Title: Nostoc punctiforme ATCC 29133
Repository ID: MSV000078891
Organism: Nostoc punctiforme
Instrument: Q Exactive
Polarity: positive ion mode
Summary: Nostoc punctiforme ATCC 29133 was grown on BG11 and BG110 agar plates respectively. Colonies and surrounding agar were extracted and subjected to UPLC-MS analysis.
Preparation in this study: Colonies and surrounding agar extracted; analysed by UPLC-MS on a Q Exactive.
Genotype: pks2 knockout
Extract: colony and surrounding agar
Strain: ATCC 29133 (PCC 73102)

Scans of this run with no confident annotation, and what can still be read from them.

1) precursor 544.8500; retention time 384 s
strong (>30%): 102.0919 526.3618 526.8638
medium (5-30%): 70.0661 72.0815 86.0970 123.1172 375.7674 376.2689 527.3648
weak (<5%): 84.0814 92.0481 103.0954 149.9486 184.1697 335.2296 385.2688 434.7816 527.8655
By mass alone: 123.1172 C9H15+, 86.0970 C5H12N+, 72.0815 C4H10N+. Formula: undetermined. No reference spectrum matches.

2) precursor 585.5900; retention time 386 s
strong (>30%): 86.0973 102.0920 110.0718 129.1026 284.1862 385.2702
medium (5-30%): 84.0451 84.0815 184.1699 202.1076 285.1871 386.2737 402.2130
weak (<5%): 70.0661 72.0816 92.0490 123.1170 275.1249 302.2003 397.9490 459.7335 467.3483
By mass alone: 86.0973 C5H12N+, 84.0815 C5H10N+, 84.0451 C4H6NO+. Formula: undetermined. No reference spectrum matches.

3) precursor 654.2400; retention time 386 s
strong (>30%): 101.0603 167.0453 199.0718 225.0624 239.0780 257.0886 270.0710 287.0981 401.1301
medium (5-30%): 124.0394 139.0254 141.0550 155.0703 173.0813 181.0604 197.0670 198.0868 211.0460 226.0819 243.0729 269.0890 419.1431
Formula: undetermined. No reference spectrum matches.

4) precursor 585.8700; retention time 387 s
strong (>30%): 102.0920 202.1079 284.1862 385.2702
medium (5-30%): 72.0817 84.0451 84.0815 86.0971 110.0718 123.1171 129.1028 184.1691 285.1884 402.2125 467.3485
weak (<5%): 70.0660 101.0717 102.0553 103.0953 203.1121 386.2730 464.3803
By mass alone: 86.0971 C5H12N+, 84.0815 C5H10N+, 84.0451 C4H6NO+. Formula: undetermined. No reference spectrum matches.

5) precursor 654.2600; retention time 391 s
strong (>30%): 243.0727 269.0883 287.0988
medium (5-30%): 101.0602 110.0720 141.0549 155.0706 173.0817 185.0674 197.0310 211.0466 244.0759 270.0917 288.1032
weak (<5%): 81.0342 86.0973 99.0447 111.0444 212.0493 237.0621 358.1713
Formula candidates: C27H44NO17+ 0.61. The first would be C27H40O17 as [M+NH4]+. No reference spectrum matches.

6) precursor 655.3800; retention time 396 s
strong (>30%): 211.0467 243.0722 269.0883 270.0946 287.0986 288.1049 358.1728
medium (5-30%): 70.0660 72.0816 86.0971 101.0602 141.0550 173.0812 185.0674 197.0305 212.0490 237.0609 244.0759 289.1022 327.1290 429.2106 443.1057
By mass alone: 86.0971 C5H12N+, 72.0816 C4H10N+, 70.0660 C4H8N+. Formula: undetermined. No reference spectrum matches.

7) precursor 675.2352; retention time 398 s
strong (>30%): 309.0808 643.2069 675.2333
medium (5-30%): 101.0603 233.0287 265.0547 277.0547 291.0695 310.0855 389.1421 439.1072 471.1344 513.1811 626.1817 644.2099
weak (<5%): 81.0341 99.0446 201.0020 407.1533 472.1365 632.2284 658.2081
Formula candidates: C39H35N2O9+ 0.10. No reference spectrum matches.

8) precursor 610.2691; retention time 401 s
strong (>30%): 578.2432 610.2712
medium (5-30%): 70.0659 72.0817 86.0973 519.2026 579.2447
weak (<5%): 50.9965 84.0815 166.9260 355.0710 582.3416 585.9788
Precursor loses CH4O to 578.2432. By mass alone: 86.0973 C5H12N+, 72.0817 C4H10N+, 70.0659 C4H8N+. Formula: undetermined. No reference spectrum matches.

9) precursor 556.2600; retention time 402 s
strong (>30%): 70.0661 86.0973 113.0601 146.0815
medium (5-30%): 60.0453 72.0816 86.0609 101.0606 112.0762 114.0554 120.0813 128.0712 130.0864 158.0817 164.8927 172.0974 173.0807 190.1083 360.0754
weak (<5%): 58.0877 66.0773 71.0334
By mass alone: 146.0815 C6H12NO3+, 86.0973 C5H12N+, 70.0661 C4H8N+. Formula candidates: C23H42NO14+ 0.29. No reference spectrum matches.

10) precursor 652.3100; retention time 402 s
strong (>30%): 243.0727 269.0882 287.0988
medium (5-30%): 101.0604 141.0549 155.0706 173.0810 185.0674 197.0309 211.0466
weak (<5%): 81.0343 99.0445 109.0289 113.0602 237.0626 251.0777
Formula candidates: C29H51NO13P+ 0.25; C36H46NO10+ 0.10. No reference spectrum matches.

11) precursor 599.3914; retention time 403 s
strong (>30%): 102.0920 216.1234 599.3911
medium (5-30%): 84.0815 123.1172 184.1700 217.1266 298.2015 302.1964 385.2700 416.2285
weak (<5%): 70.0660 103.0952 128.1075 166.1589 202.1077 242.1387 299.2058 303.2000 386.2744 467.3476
By mass alone: 123.1172 C9H15+, 84.0815 C5H10N+. Formula: undetermined. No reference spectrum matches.

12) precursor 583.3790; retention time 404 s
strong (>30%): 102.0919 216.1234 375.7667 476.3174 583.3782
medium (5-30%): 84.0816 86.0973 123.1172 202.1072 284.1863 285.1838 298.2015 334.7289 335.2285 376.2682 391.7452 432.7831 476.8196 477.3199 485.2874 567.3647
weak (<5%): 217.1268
By mass alone: 123.1172 C9H15+, 86.0973 C5H12N+, 84.0816 C5H10N+. Formula: undetermined. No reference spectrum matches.

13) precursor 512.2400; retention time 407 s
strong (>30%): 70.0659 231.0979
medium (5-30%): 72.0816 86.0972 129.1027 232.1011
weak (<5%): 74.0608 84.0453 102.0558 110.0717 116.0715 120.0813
By mass alone: 86.0972 C5H12N+, 72.0816 C4H10N+, 70.0659 C4H8N+. Formula: undetermined. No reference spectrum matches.

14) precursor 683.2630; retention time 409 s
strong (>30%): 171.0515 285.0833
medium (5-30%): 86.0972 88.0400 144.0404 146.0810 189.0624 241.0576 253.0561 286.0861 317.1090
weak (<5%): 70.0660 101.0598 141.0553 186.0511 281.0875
By mass alone: 146.0810 C6H12NO3+, 88.0400 C3H6NO2+, 86.0972 C5H12N+. Formula: undetermined. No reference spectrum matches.

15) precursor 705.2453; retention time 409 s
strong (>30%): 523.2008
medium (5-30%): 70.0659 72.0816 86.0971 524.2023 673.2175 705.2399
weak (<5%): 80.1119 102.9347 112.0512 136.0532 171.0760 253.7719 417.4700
By mass alone: 86.0971 C5H12N+, 72.0816 C4H10N+, 70.0659 C4H8N+. Formula: undetermined. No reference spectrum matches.

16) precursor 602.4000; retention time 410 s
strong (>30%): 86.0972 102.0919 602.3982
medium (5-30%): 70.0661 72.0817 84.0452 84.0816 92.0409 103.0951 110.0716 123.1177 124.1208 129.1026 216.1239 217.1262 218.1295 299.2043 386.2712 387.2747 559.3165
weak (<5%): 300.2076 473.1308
By mass alone: 86.0972 C5H12N+, 72.0817 C4H10N+, 70.0661 C4H8N+. Formula: undetermined. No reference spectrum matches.

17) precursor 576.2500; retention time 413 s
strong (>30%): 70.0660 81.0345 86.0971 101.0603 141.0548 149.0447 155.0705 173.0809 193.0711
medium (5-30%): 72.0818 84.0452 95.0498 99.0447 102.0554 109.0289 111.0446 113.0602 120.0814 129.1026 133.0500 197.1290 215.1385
By mass alone: 86.0971 C5H12N+, 81.0345 C5H5O+, 70.0660 C4H8N+. Formula: undetermined. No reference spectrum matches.

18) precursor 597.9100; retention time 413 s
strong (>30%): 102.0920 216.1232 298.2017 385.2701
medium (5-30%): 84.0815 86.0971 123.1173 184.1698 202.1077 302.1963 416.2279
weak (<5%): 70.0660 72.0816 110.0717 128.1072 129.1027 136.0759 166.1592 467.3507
By mass alone: 123.1173 C9H15+, 86.0971 C5H12N+, 84.0815 C5H10N+. Formula: undetermined. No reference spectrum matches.

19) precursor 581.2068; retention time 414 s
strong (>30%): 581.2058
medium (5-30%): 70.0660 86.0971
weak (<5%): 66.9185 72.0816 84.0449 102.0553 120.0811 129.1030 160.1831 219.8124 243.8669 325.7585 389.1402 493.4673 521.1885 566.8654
Precursor loses C2H4O2 to 521.1885. By mass alone: 86.0971 C5H12N+, 72.0816 C4H10N+, 70.0660 C4H8N+. Formula candidates: C37H29N2O5+ 0.08. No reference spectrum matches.

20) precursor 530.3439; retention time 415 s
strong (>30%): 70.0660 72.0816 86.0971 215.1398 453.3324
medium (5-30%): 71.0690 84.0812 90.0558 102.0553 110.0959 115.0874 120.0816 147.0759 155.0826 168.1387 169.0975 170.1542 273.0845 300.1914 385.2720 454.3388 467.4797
By mass alone: 86.0971 C5H12N+, 72.0816 C4H10N+, 70.0660 C4H8N+. Formula: undetermined. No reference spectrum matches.

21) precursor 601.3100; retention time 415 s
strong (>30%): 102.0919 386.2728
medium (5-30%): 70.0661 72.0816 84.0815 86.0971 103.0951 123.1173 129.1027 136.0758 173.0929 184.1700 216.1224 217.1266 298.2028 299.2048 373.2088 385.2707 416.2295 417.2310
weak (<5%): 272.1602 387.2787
By mass alone: 123.1173 C9H15+, 86.0971 C5H12N+, 84.0815 C5H10N+. Formula: undetermined. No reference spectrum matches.

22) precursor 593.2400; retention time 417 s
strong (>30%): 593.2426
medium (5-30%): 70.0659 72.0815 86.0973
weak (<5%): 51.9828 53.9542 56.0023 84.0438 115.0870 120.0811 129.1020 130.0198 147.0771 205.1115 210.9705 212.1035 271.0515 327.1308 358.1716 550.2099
By mass alone: 86.0973 C5H12N+, 72.0815 C4H10N+, 70.0659 C4H8N+. Formula: undetermined. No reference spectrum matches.
